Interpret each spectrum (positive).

{"Spectrum": "F1", "ChargeState": "1+", "PrecursorMz": 304.2846, "moz": [304.2848,256.2632,74.0601,122.0808,58.0648,71.0853,57.0698,56.0491,88.0752,118.0856,86.0597,286.2733,85.1010,43.0535,257.2664], "abundance": [100,91,31,28,22,19,19,14,13,9,7,6,6,6,5], "annotation": ["C17H38NO3+ precursor","C16H34NO+","C3H8NO+","C4H12NO3+","C3H8N+","C5H11+","C4H9+","C3H6N+","C4H10NO+","C5H12NO2+","C4H8NO+","C17H36NO2+","C6H13+","C3H7+",""]}
-> Tentatively N,N-bis(2-hydroxyethyl)tridecan-1-amine oxide, CCCCCCCCCCCCC[N+]([O-])(CCO)CCO or a related isomer (C17H37NO3, [M+H]+). Confidence 0.55. Eluted at 99 s.
Structure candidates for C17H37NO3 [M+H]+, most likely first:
N,N-bis(2-hydroxyethyl)tridecan-1-amine oxide, CCCCCCCCCCCCC[N+]([O-])(CCO)CCO (55%)
not listed (45%)

{"Spectrum": "F2", "ChargeState": "1+", "PrecursorMz": 316.2849, "moz": [88.0753,74.0597,43.0538,57.0695,60.0439,56.0492,71.0857,44.0488,41.0378,81.0697,55.0541,69.0689,70.0661,67.0535,85.1011], "abundance": [100,94,84,84,44,35,27,14,12,7,7,7,5,5,4], "annotation": ["C4H10NO+","C3H8NO+","C3H7+","C4H9+","C2H6NO+","C3H6N+","C5H11+","C2H6N+","C3H5+","C6H9+","C4H7+","C5H9+","C4H8N+","C5H7+","C6H13+"]}
-> Ion C18H38NO3+, likely [M+H]+ of C18H37NO3; structure open. Confidence 0.75. Eluted at 100 s.

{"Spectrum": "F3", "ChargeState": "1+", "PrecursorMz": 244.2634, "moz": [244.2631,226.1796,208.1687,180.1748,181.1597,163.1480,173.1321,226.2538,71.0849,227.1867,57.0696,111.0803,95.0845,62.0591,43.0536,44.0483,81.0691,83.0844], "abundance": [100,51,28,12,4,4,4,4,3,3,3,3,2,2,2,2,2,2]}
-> The ion is C15H34NO+. This scan alone may not settle the call. Eluted at 101 s.

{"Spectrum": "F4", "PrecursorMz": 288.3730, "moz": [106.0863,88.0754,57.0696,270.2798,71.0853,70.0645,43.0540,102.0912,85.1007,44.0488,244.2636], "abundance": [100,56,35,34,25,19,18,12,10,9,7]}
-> Low-mass fragments fit 88.0754 C4H10NO+, 85.1007 C6H13+, 71.0853 C5H11+, 70.0645 C4H8N+, 57.0696 C4H9+, 44.0488 C2H6N+, 43.0540 C3H7+. Possible markers: 70.0645 (proline immonium). Formula: undetermined. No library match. Eluted at 103 s.

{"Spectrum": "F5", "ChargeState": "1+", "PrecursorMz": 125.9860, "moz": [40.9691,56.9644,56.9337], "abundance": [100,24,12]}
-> Reads as inorganic or metal-containing ion. Confidence 0.80. Eluted at 108 s.

{"Spectrum": "F6", "ChargeState": "1+", "PrecursorMz": 250.1778, "moz": [70.9803,144.0916,93.0333,91.0535,164.1043,154.0759,237.0594,133.0277,119.1305,144.1144,71.0179,71.0047,186.2233,144.1535], "abundance": [100,61,60,57,31,26,17,17,16,11,7,7,6,5], "annotation": ["","","C6H5O+","C7H7+","C8H15NNaO+","","","","","","","","",""]}
-> The ion is C13H25NNaO2+. This ion alone may not settle the call. Confidence 0.97. Eluted at 111 s.

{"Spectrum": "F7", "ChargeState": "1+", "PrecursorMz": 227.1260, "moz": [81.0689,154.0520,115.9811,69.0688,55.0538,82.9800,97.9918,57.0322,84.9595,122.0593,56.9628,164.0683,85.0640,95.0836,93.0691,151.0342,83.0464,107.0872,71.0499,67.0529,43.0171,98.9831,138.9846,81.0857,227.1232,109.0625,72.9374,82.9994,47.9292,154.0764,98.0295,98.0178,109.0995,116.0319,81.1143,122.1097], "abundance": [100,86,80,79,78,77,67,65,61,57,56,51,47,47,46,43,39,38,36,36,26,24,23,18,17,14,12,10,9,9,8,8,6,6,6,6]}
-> Best ion formula, uncertain: C10H20NaO4+. The call may need more than this one scan. Much of the strong signal is not assigned to this ion. Eluted at 113 s.

{"Spectrum": "F8", "ChargeState": "1+", "PrecursorMz": 346.3316, "moz": [346.3304,298.3095,56.0489,122.0803,118.0854,57.0698,74.0601,71.0855,86.0600,58.0647,199.1458,72.0875,271.0565,160.9909,60.0433,211.2023,43.0167,106.0721,189.9118,90.9757,265.1044,145.0268,88.0730,328.3169,168.0946,298.7346,87.0623,147.1140,166.0573], "abundance": [100,37,12,10,8,7,7,5,4,4,4,4,4,4,3,3,3,3,3,3,2,2,2,2,2,2,2,2,2], "annotation": ["C20H44NO3+ precursor","C19H40NO+","C3H6N+","C4H12NO3+","C5H12NO2+","C4H9+","C3H8NO+","C5H11+","C4H8NO+","C3H8N+","","","","","C2H6NO+","","C2H3O+","","","","","","","","","","","",""]}
-> Tentatively N,N-bis(2-hydroxyethyl)hexadecan-1-amine oxide, CCCCCCCCCCCCCCCC[N+]([O-])(CCO)CCO or a related isomer (C20H43NO3, [M+H]+). Confidence 0.57. Eluted at 114 s.
Structure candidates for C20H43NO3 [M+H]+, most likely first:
N,N-bis(2-hydroxyethyl)hexadecan-1-amine oxide, CCCCCCCCCCCCCCCC[N+]([O-])(CCO)CCO (57%)
not listed (43%)

{"Spectrum": "F9", "ChargeState": "1+", "PrecursorMz": 519.1846, "moz": [519.1839,459.1618,359.1100,299.0897,255.0967,419.1305,271.0939,277.1073,315.1184,460.1675,285.2931,211.0712,237.0891,341.1019,253.0833,187.1101,171.0792,311.1278,229.0823,213.0900,293.1003,149.0952,125.0588,147.0803,205.0831,199.0733,231.1022,377.1634,189.0908,386.0010,235.0721,143.0840,83.0091,153.0522,212.0785,111.0027], "abundance": [100,64,47,33,31,28,20,16,11,11,10,10,10,9,8,8,8,7,7,7,7,7,7,7,6,6,5,5,5,5,5,5,5,4,4,4], "annotation": ["C24H32NaO11+ precursor","C22H28NaO9+","","","C14H16NaO3+","","","C15H17O5+","C16H20NaO5+","","","C12H12NaO2+","","C10H22NaO11+","C14H14NaO3+","","C12H11O+","C19H19O4+","C12H14NaO3+","C14H13O2+","","C10H13O+","C7H9O2+","C10H11O+","C10H14NaO3+","","C14H15O3+","","C12H13O2+","","C14H12NaO2+","C11H11+","C2H4NaO2+","C6H10NaO3+","",""]}
-> Best ion formula, uncertain: C24H32NaO11+. Confidence 0.54. Eluted at 115 s.

{"Spectrum": "F10", "ChargeState": "1+", "PrecursorMz": 337.1287, "moz": [277.1064,293.1003,215.1058,189.0912,295.1175,161.0956,259.0950,249.1107,337.1299,231.1048,233.1165,185.0571,170.0731,213.0886,205.0843,175.1109,233.0802,188.0830,301.1033,143.0813,223.0959,95.0862,237.0785,159.0798,291.1087,151.0771,199.0753,241.0848,187.1109,251.0930,119.0856,255.1169,251.1261,197.0961,149.0956,215.0687], "abundance": [100,76,67,51,47,47,34,32,29,28,24,24,21,19,19,18,16,14,14,14,14,14,14,14,13,13,12,11,10,9,9,9,9,8,8,8], "annotation": ["C15H17O5+","C15H17O6+","C14H15O2+","C12H13O2+","C15H19O6+","C11H13O+","C15H15O4+","C14H17O4+","C17H21O7+ precursor","","C14H17O3+","","C12H10O+•","","C12H13O3+","C12H15O+","C13H13O4+","C12H12O2+•","","","C12H15O4+","C7H11+","","C11H11O+","","","C13H11O2+","C15H13O3+","C13H15O+","","C9H11+","","C14H19O4+","C14H13O+","C10H13O+","C13H11O3+"]}
-> Ion C17H21O7+, likely [M+H]+ of C17H20O7; structure open. Confidence 0.83. Eluted at 115 s.

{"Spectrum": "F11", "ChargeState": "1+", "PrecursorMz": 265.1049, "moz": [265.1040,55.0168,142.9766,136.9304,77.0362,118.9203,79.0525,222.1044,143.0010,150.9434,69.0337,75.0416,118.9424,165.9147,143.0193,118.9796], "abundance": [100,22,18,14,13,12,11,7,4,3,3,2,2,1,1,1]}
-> Best ion formula, uncertain: C12H18NaO5+. This scan alone may not settle the call. Eluted at 125 s.

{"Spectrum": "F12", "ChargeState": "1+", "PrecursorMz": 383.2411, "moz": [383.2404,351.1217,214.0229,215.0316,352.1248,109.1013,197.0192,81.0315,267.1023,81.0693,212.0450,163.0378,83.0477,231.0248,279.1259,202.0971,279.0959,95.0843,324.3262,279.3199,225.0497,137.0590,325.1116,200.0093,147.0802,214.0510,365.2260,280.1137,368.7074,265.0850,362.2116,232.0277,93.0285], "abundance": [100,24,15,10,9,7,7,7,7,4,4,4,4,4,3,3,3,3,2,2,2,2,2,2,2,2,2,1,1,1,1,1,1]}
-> The ion is C19H36NaO6+. This ion alone may not settle the call. Eluted at 128 s.

{"Spectrum": "F13", "ChargeState": "1+", "PrecursorMz": 343.2481, "moz": [343.2477,269.2114,193.0481,223.2039,93.0691,95.0846,43.0182,323.1684,57.0694,219.0667,143.1047,282.0958,325.2348,225.1872,137.1341,110.1054,189.0163,109.1005,83.0467,135.1167,69.0356,251.1961,186.9866,55.0533,284.2683,127.0042,205.0482,216.1064,245.0508,270.2096,254.1443,287.0764], "abundance": [100,68,27,24,22,11,11,10,9,9,9,8,8,7,7,7,6,6,5,5,5,4,4,4,4,4,4,4,4,4,4,3], "annotation": ["C19H35O5+ precursor","C16H29O3+","","C15H27O+","C7H9+","C7H11+","C2H3O+","","C4H9+","","","","C19H33O4+","","","","","C8H13+","","C10H15+","","","","C4H7+","","","","","","","",""]}
-> Best ion formula, uncertain: C19H35O5+. Confidence 0.85. Eluted at 129 s.
Structure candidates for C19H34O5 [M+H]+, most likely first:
2-(hydroxymethyl)-1,4-dioxacycloicosane-5,20-dione, O=C1CCCCCCCCCCCCCCC(=O)OC(CO)CO1 (19%)
3-hydroxy-1,5-dioxacyclohenicosane-6,21-dione, O=C1CCCCCCCCCCCCCCC(=O)OCC(O)CO1 (11%)
2,2,14,14-tetramethyl-8-oxopentadecanedioic acid, CC(C)(CCCCCC(=O)CCCCCC(C)(C)C(=O)O)C(=O)O (6%)
not listed (64%)

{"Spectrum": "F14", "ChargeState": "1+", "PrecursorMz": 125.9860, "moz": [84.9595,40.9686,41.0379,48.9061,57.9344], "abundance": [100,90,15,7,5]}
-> Reads as inorganic or metal-containing ion. This scan alone may not settle the call. Confidence 0.66. Eluted at 129 s.

{"Spectrum": "F15", "ChargeState": "1+", "PrecursorMz": 355.2833, "moz": [95.0852,81.0692,109.1007,263.2375,67.0535,121.1001,97.1015,123.1163,137.1316,161.1313,57.0688,245.2250,93.0701,91.0533,133.1008,147.1152,83.0843,337.2749,163.1481,71.0862,149.1317,189.1634,82.0734,175.1473,107.0845,97.0645,99.0794,57.0333,69.0691,119.0847,151.1479,167.1424,79.0537,75.0433,151.1115,123.0810], "abundance": [100,77,62,51,51,40,30,28,27,27,25,24,22,22,21,20,20,20,18,15,15,14,14,14,13,13,12,12,11,11,11,10,9,8,7,7], "annotation": ["C7H11+","C6H9+","C8H13+","C18H31O+","C5H7+","C9H13+","C7H13+","C9H15+","C10H17+","C12H17+","C4H9+","C18H29+","C7H9+","C7H7+","C10H13+","C11H15+","C6H11+","C21H37O3+","C12H19+","C5H11+","C11H17+","C14H21+","","C13H19+","C8H11+","C6H9O+","C6H11O+","C3H5O+","C5H9+","C9H11+","C11H19+","C11H19O+","C6H7+","C3H7O2+","C10H15O+","C8H11O+"]}
-> Ion C21H39O4+, likely [M+H]+ of C21H38O4; structure open. Confidence 0.95. Eluted at 131 s.

{"Spectrum": "F16", "ChargeState": "1+", "PrecursorMz": 425.1588, "moz": [133.1011,143.0847,161.0953,191.0871,189.0897,181.1197,43.0170,228.0701,61.0070,158.0736,155.0858,67.0530,115.0526,231.0999,148.0834,227.0692,128.0607,238.0584,135.0783,253.0837,171.0783,169.1023,206.1057,145.0659,43.0536,226.0601,119.0840,123.0785,251.0866,199.0774,241.0808,185.0934,415.2121,193.1012,304.0920,117.0688], "abundance": [100,84,66,65,64,63,62,60,56,56,55,54,54,54,53,52,51,50,49,48,46,43,38,33,32,29,26,25,25,23,22,21,20,17,17,16], "annotation": ["C10H13+","C11H11+","C11H13O+","","C12H13O2+","C9H18NaO2+","C2H3O+","","","","C12H11+","C5H7+","","","","C14H11O3+","C10H8+•","C13H11NaO3+•","C7H12NaO+","","C10H12NaO+","","","","C3H7+","","","C6H12NaO+","","","","C11H14NaO+","","C15H13+","","C9H9+"]}
-> Ion C22H26NaO7+, likely [M+Na]+ of C22H26O7; structure open. This ion alone may not settle the call. Confidence 0.81. Eluted at 138 s.

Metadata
Source: Thapsia garganica
Preparation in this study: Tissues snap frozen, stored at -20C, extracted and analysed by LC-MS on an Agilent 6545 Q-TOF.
Project: Thapsia Chemical Defense
Repository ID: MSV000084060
